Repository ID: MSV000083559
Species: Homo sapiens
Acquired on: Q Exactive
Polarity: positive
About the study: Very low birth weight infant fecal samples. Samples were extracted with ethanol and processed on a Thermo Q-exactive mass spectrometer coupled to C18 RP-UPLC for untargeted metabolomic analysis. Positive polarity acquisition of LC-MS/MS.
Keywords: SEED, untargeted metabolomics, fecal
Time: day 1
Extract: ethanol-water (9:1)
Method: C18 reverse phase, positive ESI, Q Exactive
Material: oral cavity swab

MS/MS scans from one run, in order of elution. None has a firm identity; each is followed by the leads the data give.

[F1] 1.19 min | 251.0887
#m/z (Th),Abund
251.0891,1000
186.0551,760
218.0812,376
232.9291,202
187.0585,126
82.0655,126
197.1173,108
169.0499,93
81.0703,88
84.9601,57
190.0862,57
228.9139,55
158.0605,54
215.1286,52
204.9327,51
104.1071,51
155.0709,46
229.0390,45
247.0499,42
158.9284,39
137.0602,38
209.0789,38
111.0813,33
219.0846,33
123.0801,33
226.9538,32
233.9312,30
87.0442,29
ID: Best ion formula, uncertain: C11H16NaO5+. A better scan would help confirm this.

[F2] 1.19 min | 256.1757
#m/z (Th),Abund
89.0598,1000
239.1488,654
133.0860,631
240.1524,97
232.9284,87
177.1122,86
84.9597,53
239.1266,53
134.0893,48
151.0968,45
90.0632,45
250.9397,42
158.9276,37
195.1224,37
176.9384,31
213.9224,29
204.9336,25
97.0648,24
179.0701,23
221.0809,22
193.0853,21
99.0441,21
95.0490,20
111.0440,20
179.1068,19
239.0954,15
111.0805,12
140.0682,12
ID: [M+NH4]+ of C10H22O6, probably pentaethylene glycol, OCCOCCOCCOCCOCCO. Class: Organooxygen compounds.
Structure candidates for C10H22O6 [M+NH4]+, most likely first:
- pentaethylene glycol, OCCOCCOCCOCCOCCO, p=89%
- none of these, p=11%
Assigned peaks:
- 239.1488 = C10H23O6+ (NH3 lost)
- 177.1122 = C8H17O4+ (C2H9NO2 lost)
- 151.0968 = C6H15O4+ (C4H11NO2 lost)
- 133.0860 = C6H13O3+ (C4H13NO3 lost)
- 89.0598 = C4H9O2+ (C6H17NO4 lost)

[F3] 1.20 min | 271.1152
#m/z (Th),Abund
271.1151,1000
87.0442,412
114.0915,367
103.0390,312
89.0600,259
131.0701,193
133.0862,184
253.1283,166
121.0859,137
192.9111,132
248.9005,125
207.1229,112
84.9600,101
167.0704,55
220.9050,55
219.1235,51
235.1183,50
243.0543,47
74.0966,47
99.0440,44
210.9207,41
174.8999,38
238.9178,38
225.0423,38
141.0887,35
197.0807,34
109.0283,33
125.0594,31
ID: Best ion formula, uncertain: C11H20NaO6+. This ion alone may not settle the call.
Assigned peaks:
- 271.1151 = C11H20NaO6+ (precursor)
- 235.1183 = C10H19O6+ (CHNa lost)
- 219.1235 = C10H19O5+ (CHNaO lost)
- 207.1229 = C9H19O5+ (C2HNaO lost)
- 197.0807 = C10H13O4+ (CH7NaO2 lost)
- 167.0704 = C9H11O3+ (C2H9NaO3 lost)
- 141.0887 = C6H14NaO2+ (C5H6O4 lost)
- 133.0862 = C6H13O3+ (C5H7NaO3 lost)
- 131.0701 = C6H11O3+ (C5H9NaO3 lost)
- 125.0594 = C7H9O2+ (C4H11NaO4 lost)
- 121.0859 = C5H13O3+ (C6H7NaO3 lost)
- 109.0283 = C6H5O2+ (C5H15NaO4 lost)
- 103.0390 = C4H7O3+ (C7H13NaO3 lost)
- 99.0440 = C5H7O2+ (C6H13NaO4 lost)
- 89.0600 = C4H9O2+ (C7H11NaO4 lost)
- 87.0442 = C4H7O2+ (C7H13NaO4 lost)

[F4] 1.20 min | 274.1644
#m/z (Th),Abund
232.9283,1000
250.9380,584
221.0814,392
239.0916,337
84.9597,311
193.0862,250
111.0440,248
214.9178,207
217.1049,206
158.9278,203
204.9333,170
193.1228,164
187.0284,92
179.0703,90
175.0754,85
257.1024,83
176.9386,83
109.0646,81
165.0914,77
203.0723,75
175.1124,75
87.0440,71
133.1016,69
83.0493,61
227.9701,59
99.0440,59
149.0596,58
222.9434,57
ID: Best ion formula, uncertain: C13H24NO5+. Some main peaks are unassigned, so the spectrum may be mixed.

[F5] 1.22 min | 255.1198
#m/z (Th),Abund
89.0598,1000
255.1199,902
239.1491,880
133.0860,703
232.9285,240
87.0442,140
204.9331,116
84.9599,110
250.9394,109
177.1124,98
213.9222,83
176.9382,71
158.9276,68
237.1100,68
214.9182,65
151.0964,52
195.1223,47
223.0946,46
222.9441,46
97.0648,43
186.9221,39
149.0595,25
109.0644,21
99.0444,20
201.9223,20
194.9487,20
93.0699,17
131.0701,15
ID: Likely formula C11H20O5 ([M+Na]+, ion C11H20NaO5+). A better scan would help confirm this.
Assigned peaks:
- 255.1199 = C11H20NaO5+ (precursor)
- 237.1100 = C11H18NaO4+ (H2O lost)
- 223.0946 = C10H16NaO4+ (CH4O lost)
- 195.1223 = C8H19O5+ (C3HNa lost)
- 177.1124 = C8H17O4+ (C3H3NaO lost)
- 151.0964 = C6H15O4+ (C5H5NaO lost)
- 133.0860 = C6H13O3+ (C5H7NaO2 lost)
- 97.0648 = C6H9O+ (C5H11NaO4 lost)
- 89.0598 = C4H9O2+ (C7H11NaO3 lost)
- 87.0442 = C4H7O2+ (C7H13NaO3 lost)

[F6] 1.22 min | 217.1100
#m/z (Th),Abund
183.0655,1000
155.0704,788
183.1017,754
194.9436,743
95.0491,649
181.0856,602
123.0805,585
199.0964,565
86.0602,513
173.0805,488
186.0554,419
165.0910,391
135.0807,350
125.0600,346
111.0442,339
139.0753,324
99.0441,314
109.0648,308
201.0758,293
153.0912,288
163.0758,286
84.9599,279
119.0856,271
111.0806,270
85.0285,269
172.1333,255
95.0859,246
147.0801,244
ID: Fragments with one fitting formula: 95.0859 C7H11+, 86.0602 C4H8NO+. No formula scored well. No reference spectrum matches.

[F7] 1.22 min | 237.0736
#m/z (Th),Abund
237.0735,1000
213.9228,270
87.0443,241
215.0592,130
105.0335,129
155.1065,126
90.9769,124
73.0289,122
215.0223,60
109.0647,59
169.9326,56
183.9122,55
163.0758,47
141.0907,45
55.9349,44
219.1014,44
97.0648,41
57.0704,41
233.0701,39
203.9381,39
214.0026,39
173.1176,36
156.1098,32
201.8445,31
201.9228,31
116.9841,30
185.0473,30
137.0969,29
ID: Best ion formula, uncertain: C10H14NaO5+. A better scan would help confirm this.

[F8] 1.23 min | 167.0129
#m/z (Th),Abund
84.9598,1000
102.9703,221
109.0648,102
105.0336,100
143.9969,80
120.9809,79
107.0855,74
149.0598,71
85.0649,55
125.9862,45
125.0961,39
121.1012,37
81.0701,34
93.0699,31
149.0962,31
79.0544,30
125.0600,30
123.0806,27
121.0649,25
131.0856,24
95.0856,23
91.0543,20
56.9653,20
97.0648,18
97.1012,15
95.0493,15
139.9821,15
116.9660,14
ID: Probably not a sample metabolite as such: calcium adduct ion, CaC5H7N2O2+.
